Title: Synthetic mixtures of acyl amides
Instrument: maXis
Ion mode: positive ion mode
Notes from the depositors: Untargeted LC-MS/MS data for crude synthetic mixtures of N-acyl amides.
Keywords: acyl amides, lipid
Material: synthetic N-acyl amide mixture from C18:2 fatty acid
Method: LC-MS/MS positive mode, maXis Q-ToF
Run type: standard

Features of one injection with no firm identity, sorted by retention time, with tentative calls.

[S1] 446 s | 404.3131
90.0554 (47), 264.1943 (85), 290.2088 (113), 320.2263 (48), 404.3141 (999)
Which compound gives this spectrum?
Ion C23H43NNaO3+, likely [M+Na]+ of C23H43NO3; structure open. This ion alone may not settle the call. (p = 0.77).
Peak assignments: 90.0554 C3H8NO2+; 264.1943 C16H26NO2+; 290.2088 C16H29NNaO2+; 404.3141 C23H43NNaO3+ precursor

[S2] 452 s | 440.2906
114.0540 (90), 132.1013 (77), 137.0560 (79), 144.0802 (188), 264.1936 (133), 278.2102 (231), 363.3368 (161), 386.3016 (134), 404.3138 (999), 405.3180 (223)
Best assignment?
Neutral losses: HCl to 404.3138. Fragments with one fitting formula: 144.0802 C10H10N+.

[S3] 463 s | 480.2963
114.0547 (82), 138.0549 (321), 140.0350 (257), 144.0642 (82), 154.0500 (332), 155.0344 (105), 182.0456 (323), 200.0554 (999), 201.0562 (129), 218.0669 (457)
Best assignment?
Fragments with one fitting formula: 154.0500 C7H8NO3+, 138.0549 C7H8NO2+, 114.0547 C5H8NO2+.

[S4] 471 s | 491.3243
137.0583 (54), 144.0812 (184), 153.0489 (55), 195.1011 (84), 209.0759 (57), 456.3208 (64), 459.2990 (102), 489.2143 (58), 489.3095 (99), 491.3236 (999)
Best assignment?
Tentative composition C29H44N2NaO3+. (p = 0.59).
Peak assignments: 144.0812 C10H10N+; 195.1011 C11H15O3+; 459.2990 C28H40N2NaO2+; 491.3236 C29H44N2NaO3+ precursor

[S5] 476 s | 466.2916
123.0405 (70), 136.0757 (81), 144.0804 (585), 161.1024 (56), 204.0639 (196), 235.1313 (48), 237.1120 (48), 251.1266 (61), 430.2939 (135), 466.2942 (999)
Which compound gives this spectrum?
A weak lead: FA 18:2 amide of tyrosine, C27H41NO4, [M+Na]+. This ion alone may not settle the call. (p = 0.52).
Peak assignments: 136.0757 C8H10NO+; 144.0804 C10H10N+; 237.1120 C13H17O4+; 251.1266 C14H19O4+; 466.2942 C27H41NNaO4+ precursor

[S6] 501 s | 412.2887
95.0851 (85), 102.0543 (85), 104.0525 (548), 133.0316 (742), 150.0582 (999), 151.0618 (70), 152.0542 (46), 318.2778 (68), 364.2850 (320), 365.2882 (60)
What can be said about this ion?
A weak lead: FA 18:2 amide of methionine, C23H41NO3S, [M+H]+. (p = 0.60).
Peak assignments: 95.0851 C7H11+; 102.0543 C4H8NO2+; 104.0525 C4H10NS+; 133.0316 C5H9O2S+; 150.0582 C5H12NO2S+; 318.2778 C21H36NO+; 364.2850 C22H38NO3+

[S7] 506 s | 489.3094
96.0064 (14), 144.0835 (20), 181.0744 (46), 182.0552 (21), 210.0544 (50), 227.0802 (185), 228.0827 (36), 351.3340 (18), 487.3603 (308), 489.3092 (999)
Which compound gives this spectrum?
Ion formula C29H42N2NaO3+; adduct and structure open. This ion alone may not settle the call.

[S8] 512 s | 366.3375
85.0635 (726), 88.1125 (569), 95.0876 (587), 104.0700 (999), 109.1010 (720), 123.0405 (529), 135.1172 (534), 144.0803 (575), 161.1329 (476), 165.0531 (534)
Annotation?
Tentative composition C23H44NO2+.

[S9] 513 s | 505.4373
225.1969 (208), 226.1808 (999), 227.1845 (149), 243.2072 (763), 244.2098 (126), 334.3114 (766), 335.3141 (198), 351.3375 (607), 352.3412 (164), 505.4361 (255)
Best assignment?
Ranked ion formulas (unconfirmed): C31H57N2O3+ (score 0.68, explains 58%). The first would be C31H56N2O3 as [M+H]+. Under C31H57N2O3+: peaks explained: 351.3375 C22H43N2O+, 334.3114 C22H40NO+, 243.2072 C13H27N2O2+, 226.1808 C13H24NO2+.

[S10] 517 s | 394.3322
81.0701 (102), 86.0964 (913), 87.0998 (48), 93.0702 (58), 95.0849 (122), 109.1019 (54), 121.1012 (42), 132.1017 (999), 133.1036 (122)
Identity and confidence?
A weak lead: FA 18:2 amide of leucine, C24H43NO3, [M+H]+. (p = 0.64).
Peak assignments: 81.0701 C6H9+; 86.0964 C5H12N+; 93.0702 C7H9+; 95.0849 C7H11+; 109.1019 C8H13+; 121.1012 C9H13+; 132.1017 C6H14NO2+

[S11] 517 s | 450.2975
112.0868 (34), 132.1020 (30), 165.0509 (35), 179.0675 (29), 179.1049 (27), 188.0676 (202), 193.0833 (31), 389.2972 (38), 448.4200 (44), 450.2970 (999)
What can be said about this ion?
Fragments with one fitting formula: 132.1020 C6H14NO2+, 112.0868 C5H10N3+.

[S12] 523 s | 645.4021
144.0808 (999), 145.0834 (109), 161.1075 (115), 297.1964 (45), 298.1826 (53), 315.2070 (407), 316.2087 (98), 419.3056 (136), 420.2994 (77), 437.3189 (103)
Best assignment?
Fragments with one fitting formula: 161.1075 C10H13N2+, 144.0808 C10H10N+.

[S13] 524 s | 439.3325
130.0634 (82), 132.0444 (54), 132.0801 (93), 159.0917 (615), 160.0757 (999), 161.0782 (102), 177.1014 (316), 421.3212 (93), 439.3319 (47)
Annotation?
A weak lead: FA 18:2 amide of serotonin, C28H42N2O2, [M+H]+. (p = 0.56).
Peak assignments: 132.0444 C8H6NO+; 132.0801 C9H10N+; 159.0917 C10H11N2+; 160.0757 C10H10NO+; 177.1014 C10H13N2O+; 421.3212 C28H41N2O+; 439.3319 C28H43N2O2+ precursor

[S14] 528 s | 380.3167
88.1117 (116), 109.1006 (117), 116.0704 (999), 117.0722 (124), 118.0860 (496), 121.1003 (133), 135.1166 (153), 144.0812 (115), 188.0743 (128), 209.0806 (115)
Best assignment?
A weak lead: FA 18:2 amide of valine, C23H41NO3, [M+H]+. (p = 0.61).
Peak assignments: 88.1117 C5H14N+; 109.1006 C8H13+; 116.0704 C5H10NO2+; 118.0860 C5H12NO2+; 121.1003 C9H13+; 135.1166 C10H15+; 144.0812 C10H10N+

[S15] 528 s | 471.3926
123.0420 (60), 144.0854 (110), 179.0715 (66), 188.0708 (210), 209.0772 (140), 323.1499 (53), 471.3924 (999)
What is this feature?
Tentative composition C28H52N2NaO2+. This ion alone may not settle the call.

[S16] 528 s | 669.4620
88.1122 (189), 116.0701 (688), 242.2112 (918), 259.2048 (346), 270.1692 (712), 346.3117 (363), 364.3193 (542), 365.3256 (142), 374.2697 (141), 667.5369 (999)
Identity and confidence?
Fragments with one fitting formula: 116.0701 C5H10NO2+, 88.1122 C5H14N+.

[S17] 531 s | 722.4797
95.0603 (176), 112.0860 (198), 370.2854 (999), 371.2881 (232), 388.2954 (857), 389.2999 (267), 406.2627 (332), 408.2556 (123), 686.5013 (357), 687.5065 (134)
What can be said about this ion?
Neutral losses: HCl to 686.5013. Fragments with one fitting formula: 95.0603 C5H7N2+.

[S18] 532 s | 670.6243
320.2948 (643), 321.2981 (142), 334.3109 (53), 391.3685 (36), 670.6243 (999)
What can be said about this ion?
Ranked ion formulas (unconfirmed): C43H80N3O2+ (score 0.83, explains 71%). The first would be C43H79N3O2 as [M+H]+. Under C43H80N3O2+: fragment formulas: 391.3685 C25H47N2O+, 334.3109 C22H40NO+, 320.2948 C21H38NO+.

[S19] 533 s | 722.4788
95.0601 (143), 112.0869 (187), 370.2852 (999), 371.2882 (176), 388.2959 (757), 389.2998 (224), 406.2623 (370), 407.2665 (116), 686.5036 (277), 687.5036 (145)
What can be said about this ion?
Fragments with one fitting formula: 112.0869 C5H10N3+, 95.0601 C5H7N2+.

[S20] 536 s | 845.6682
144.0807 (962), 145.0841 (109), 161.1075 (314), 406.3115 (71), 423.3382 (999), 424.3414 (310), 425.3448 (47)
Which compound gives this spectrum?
The ion at 423.3382 would be the monomer if this is a proton-bound dimer. Fragments with one fitting formula: 161.1075 C10H13N2+, 144.0807 C10H10N+.

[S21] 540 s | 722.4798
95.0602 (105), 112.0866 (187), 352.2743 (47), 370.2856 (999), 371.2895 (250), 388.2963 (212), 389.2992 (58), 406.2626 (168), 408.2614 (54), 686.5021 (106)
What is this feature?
Neutral losses: HCl to 686.5021. Fragments with one fitting formula: 112.0866 C5H10N3+, 95.0602 C5H7N2+.

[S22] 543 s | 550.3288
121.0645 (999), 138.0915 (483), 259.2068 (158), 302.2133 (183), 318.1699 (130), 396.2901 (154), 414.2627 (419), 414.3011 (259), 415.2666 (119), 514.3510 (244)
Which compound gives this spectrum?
Neutral losses: HCl to 514.3510. Fragments with one fitting formula: 138.0915 C8H12NO+, 121.0645 C8H9O+.

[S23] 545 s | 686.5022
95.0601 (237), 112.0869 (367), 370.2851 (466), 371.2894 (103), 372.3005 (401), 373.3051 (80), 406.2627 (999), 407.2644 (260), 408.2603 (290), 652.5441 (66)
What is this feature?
Fragments with one fitting formula: 112.0869 C5H10N3+, 95.0601 C5H7N2+.

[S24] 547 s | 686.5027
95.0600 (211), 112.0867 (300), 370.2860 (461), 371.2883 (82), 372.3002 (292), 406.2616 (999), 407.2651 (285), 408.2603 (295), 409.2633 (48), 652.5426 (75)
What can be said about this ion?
Fragments with one fitting formula: 112.0867 C5H10N3+, 95.0600 C5H7N2+.

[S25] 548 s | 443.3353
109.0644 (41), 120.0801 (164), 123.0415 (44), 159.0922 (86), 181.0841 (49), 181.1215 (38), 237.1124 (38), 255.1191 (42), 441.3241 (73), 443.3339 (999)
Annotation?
Fragments with one fitting formula: 120.0801 C8H10N+, 109.0644 C7H9O+. Often a marker: 120.0801 (phenylalanine immonium); isomers are possible.

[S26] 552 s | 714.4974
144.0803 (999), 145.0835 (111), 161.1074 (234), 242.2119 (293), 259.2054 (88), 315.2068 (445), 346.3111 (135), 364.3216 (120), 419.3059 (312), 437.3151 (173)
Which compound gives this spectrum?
Fragments with one fitting formula: 161.1074 C10H13N2+, 144.0803 C10H10N+.

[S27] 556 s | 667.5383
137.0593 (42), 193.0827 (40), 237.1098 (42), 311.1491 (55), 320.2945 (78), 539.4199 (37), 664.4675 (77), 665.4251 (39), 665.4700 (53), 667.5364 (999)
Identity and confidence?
Not annotated.

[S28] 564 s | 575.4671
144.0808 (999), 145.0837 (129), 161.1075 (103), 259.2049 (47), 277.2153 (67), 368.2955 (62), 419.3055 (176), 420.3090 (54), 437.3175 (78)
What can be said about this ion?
Fragments with one fitting formula: 161.1075 C10H13N2+, 144.0808 C10H10N+.

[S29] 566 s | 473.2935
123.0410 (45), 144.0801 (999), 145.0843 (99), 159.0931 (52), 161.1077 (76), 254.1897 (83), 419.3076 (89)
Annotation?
Fragments with one fitting formula: 161.1077 C10H13N2+, 144.0801 C10H10N+.

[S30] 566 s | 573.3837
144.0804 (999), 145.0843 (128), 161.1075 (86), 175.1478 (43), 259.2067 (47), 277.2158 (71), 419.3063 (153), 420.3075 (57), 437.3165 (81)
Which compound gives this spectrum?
Fragments with one fitting formula: 161.1075 C10H13N2+, 144.0804 C10H10N+.

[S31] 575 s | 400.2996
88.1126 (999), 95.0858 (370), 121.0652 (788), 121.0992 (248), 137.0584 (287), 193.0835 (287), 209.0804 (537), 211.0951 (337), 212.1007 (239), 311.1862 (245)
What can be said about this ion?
Fragments with one fitting formula: 121.0652 C8H9O+, 95.0858 C7H11+, 88.1126 C5H14N+.

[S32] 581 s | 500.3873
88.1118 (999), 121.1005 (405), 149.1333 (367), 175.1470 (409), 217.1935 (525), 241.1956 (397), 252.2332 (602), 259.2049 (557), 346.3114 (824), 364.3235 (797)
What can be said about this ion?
Fragments with one fitting formula: 121.1005 C9H13+, 88.1118 C5H14N+. Ranked ion formulas (unconfirmed): C28H55NO4P+ (score 0.16, explains 68%).

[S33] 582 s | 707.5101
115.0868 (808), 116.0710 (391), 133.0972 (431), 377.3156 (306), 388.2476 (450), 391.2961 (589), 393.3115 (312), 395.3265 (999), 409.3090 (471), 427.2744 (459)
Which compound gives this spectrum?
Fragments with one fitting formula: 133.0972 C5H13N2O2+, 116.0710 C5H10NO2+, 115.0868 C5H11N2O+.

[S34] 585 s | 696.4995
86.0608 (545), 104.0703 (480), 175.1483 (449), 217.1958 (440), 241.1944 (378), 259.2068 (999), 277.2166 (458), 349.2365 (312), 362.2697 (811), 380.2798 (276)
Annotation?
Fragments with one fitting formula: 104.0703 C4H10NO2+.
